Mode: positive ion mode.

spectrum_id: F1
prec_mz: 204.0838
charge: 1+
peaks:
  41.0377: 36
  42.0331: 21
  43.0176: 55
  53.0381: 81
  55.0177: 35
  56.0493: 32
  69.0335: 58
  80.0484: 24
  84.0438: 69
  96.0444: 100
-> Small ions: 53.0381 C4H5+, 42.0331 C2H4N+, 41.0377 C3H5+. Ranked ion formulas (unconfirmed): C6H15NNaO5+ 0.09. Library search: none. Retention time: 1.5 min.

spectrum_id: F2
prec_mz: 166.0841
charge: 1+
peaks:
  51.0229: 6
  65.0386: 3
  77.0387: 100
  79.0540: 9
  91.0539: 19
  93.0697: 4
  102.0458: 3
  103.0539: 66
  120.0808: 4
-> Small ions: 103.0539 C8H7+, 91.0539 C7H7+, 79.0540 C6H7+. Possible markers: 91.0539 (benzyl or tropylium). Formula: undetermined. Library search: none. Retention time: 1.6 min.

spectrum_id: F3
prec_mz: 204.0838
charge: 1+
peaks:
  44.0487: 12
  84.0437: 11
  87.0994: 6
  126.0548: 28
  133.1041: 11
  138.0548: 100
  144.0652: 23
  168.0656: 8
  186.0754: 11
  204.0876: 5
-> C8H14NO5+; most likely C8H13NO5 as [M+H]+. No structure assigned. Confidence 0.83. Retention time: 1.6 min.
Peak assignments: m/z 204.0876 C8H14NO5+ precursor; m/z 186.0754 C8H12NO4+; m/z 168.0656 C8H10NO3+; m/z 144.0652 C6H10NO3+; m/z 138.0548 C7H8NO2+; m/z 126.0548 C6H8NO2+; m/z 84.0437 C4H6NO+; m/z 44.0487 C2H6N+

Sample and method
Source: Penicillium atrosanguineum
Acquired on: 6545 Q-TOF LC/MS
Preparation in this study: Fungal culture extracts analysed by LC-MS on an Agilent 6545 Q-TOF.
Study: Phoenicin switch: Penicillium atrosanguineum on various growth media
Tags: Penicillium, atrosanguineum, carbon-sources
